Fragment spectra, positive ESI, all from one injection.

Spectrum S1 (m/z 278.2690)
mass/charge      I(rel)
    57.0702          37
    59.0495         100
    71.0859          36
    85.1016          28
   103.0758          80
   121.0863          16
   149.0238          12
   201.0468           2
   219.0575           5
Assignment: Tentatively 1-[2-(2-methoxyethoxy)ethoxy]decane, CCCCCCCCCCOCCOCCOC or a related isomer (C15H32O3, [M+NH4]+). Class: Organooxygen compounds. Retention 750 s. Energy setting: 35.
Annotated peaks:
  57.0702 C4H9+
  59.0495 C3H7O+
  71.0859 C5H11+
  85.1016 C6H13+
  103.0758 C5H11O2+
  121.0863 C5H13O3+
Chance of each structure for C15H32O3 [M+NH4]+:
  1-[2-(2-methoxyethoxy)ethoxy]decane, CCCCCCCCCCOCCOCCOC, p=0.52
  2-(1-decoxypropan-2-yloxy)ethanol, CCCCCCCCCCOCC(C)OCCO, p=0.04
  none of these, p=0.44

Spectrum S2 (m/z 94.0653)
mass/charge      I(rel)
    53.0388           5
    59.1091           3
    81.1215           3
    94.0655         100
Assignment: The ion is C6H8N+. A better scan would help confirm this. Retention 744 s. Energy setting: 35.

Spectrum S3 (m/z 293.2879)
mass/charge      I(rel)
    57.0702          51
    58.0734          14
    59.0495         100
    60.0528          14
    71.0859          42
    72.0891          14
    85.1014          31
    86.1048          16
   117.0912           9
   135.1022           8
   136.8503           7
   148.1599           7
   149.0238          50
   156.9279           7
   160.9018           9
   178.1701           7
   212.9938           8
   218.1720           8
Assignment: Likely formula C16H34O3 ([M+NH4]+, ion C16H38NO3+). What was isolated is the M+1 isotope of that ion. Retention 749 s. Energy setting: 35.

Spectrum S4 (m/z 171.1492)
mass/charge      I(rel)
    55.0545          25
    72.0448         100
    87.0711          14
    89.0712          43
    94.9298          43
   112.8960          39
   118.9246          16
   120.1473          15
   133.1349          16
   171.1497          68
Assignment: [M+H]+ of C9H18N2O; best candidate, uncertain: 3-Cyclohexyl-1,1-dimethylurea, CN(C)C(=O)NC1CCCCC1. Retention 754 s. Energy setting: 35.
Annotated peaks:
  55.0545 C4H7+
  72.0448 C3H6NO+ (C6H13N lost)
  89.0712 C3H9N2O+ (C6H10 lost)
  133.1349 C6H17N2O+ (C3H2 lost)
  171.1497 C9H19N2O+ (precursor)
Chance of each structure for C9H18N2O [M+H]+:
  3-Cyclohexyl-1,1-dimethylurea, CN(C)C(=O)NC1CCCCC1, p=0.59
  N,N,4,4,6-pentamethyl-5,6-dihydro-1,3-oxazin-2-amine, CC1CC(C)(C)N=C(N(C)C)O1, p=0.05
  none of these, p=0.36

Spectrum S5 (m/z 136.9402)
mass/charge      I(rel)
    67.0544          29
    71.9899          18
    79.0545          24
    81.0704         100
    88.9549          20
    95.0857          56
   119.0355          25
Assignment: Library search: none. No confident formula. Retention 757 s. Energy setting: 35.

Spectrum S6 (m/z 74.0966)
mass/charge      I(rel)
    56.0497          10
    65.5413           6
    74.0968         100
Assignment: The ion is C4H12N+. A better scan would help confirm this. Retention 751 s. Energy setting: 35.

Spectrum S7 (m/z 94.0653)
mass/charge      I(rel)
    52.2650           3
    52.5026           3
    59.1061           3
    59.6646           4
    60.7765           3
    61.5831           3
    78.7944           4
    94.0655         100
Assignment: The ion is C6H8N+. A better scan would help confirm this. Retention 749 s. Energy setting: 35.

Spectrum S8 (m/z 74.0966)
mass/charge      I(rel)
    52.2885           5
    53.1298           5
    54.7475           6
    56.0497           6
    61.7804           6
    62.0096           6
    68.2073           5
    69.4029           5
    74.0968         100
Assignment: The ion is C4H12N+. A better scan would help confirm this. Retention 757 s. Energy setting: 35.

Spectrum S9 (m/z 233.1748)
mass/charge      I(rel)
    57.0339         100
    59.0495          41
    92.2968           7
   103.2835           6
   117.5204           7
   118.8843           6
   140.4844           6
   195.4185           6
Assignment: The ion is C12H25O4+. Retention 755 s. Energy setting: 35.
Annotated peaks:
  57.0339 C3H5O+
  59.0495 C3H7O+
Chance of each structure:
  3-[3-(3-prop-2-enoxypropoxy)propoxy]propan-1-ol, C=CCOCCCOCCCOCCCO as [M+H]+, p=0.05
  Tetrapropylene glycol, CC(O)COC(C)COC(C)COC(C)CO as [M+H-H2O]+, p=0.04
  CC=COC(C)COCC(C)OCC(C)O as [M+H]+ (in silico), p=0.03
  none of these, p=0.88

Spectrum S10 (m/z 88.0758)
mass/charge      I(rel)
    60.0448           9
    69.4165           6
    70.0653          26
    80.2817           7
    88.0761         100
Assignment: Likely formula C4H9NO ([M+H]+, ion C4H10NO+). Retention 752 s. Energy setting: 35.
Annotated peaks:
  60.0448 C2H6NO+ (C2H4 lost)
  70.0653 C4H8N+ (H2O lost)
  88.0761 C4H10NO+ (precursor)

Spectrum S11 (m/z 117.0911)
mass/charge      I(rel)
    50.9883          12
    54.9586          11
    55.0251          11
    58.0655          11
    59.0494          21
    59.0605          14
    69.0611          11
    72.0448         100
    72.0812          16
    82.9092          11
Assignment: Likely formula C6H12O2 ([M+H]+, ion C6H13O2+). Some main peaks are unassigned, so the spectrum may be mixed. Retention 754 s. Energy setting: 35.

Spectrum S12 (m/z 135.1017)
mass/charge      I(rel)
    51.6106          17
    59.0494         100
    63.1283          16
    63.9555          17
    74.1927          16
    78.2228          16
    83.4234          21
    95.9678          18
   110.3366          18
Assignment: Likely formula C6H14O3 ([M+H]+, ion C6H15O3+). Some main peaks are unassigned, so the spectrum may be mixed. Retention 750 s. Energy setting: 35.

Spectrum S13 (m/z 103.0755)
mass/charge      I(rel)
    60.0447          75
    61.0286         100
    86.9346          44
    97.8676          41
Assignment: Likely formula C5H10O2 ([M+H]+, ion C5H11O2+). Retention 754 s. Energy setting: 35.

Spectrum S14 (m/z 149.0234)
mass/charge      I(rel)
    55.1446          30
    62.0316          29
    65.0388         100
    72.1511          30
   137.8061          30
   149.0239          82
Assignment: The ion is C8H5O3+. A better scan would help confirm this. Retention 754 s. Energy setting: 35.

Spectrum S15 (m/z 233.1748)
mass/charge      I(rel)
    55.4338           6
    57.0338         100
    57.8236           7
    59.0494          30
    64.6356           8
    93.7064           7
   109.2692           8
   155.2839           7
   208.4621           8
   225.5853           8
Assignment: The ion is C12H25O4+. Retention 744 s. Energy setting: 35.
Annotated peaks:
  57.0338 C3H5O+
  59.0494 C3H7O+

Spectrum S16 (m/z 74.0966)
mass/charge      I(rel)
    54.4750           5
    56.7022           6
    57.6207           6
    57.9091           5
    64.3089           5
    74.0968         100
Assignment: The ion is C4H12N+. A better scan would help confirm this. Retention 746 s. Energy setting: 35.

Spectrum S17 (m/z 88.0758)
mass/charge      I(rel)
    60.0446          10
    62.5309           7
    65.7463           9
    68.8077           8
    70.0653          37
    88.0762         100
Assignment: Likely formula C4H9NO ([M+H]+, ion C4H10NO+). Retention 747 s. Energy setting: 35.
Annotated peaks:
  60.0446 C2H6NO+ (C2H4 lost)
  70.0653 C4H8N+ (H2O lost)
  88.0762 C4H10NO+ (precursor)

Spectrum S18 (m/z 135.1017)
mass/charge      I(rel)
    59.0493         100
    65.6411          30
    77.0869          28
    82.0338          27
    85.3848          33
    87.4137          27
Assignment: Likely formula C6H14O3 ([M+H]+, ion C6H15O3+). Some main peaks are unassigned, so the spectrum may be mixed. Retention 756 s. Energy setting: 35.

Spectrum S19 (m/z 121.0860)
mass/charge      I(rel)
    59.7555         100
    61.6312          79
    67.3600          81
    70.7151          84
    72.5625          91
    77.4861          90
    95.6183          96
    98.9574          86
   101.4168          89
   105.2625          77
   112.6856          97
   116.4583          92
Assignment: Ion formula probably C5H13O3+. Another ion of the same compound would help confirm this. Some main peaks are unassigned, so the spectrum may be mixed. Retention 746 s. Energy setting: 35.

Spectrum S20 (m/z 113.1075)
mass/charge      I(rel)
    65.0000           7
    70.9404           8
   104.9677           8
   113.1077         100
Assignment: Ion formula probably C6H13N2+. The spectrum may be mixed. Retention 749 s. Energy setting: 35.

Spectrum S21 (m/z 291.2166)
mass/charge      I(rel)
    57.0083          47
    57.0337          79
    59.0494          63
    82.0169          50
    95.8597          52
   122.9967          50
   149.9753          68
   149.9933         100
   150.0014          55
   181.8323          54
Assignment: Ion formula probably C15H31O5+. A better scan would help confirm this. Some main peaks are unassigned, so the spectrum may be mixed. Retention 744 s. Energy setting: 35.

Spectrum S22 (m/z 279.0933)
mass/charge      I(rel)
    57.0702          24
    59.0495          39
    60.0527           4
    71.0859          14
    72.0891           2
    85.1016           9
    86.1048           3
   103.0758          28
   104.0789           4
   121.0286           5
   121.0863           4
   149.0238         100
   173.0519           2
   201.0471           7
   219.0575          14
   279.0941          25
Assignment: Ion formula probably C18H16OP+. Some main peaks are unassigned, so the spectrum may be mixed. The spectrum may be mixed. Retention 757 s. Energy setting: 35.

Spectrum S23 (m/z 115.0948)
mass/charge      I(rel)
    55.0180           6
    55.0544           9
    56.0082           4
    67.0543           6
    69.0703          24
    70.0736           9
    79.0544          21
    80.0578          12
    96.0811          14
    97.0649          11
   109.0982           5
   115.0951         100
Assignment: [M+H]+ of C6H11NO; best candidate, uncertain: Caprolactam, OC1=NCCCCC1. What was isolated is the M+1 isotope of that ion. The spectrum may be mixed. Retention 753 s. Energy setting: 35.

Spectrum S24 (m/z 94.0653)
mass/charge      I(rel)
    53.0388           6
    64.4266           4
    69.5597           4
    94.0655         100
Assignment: The ion is C6H8N+. A better scan would help confirm this. Retention 754 s. Energy setting: 35.

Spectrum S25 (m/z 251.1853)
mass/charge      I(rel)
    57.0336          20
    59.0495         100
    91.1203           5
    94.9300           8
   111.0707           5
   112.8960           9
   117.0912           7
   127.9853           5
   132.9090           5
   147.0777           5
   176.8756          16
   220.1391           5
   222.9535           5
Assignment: Likely formula C12H26O5 ([M+H]+, ion C12H27O5+). Class: Organooxygen compounds. A better scan would help confirm this. Retention 753 s. Energy setting: 35.
Annotated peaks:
  57.0336 C3H5O+
  59.0495 C3H7O+
  117.0912 C6H13O2+
Chance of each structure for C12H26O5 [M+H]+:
  Tetrapropylene glycol, CC(O)COC(C)COC(C)COC(C)CO, p=0.48
  CC(O)COCC(C)OC(C)COCC(C)O, p=0.06
  1-[2-[2-(2-hydroxypropoxy)propoxy]propoxy]propan-2-ol, CC(O)COCC(C)OCC(C)OCC(C)O, p=0.05
  3-[3-[3-(3-hydroxypropoxy)propoxy]propoxy]propan-1-ol, OCCCOCCCOCCCOCCCO, p=0.03
  none of these, p=0.38

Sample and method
Species: Vibrio cholerae
MS platform: Thermo Fusion Orbitrap
Strain: N16961 background
Method: hilic pos
Material: bacterial cells
Genotype: wild type
Run details: sample source: Bacterial origin
Title: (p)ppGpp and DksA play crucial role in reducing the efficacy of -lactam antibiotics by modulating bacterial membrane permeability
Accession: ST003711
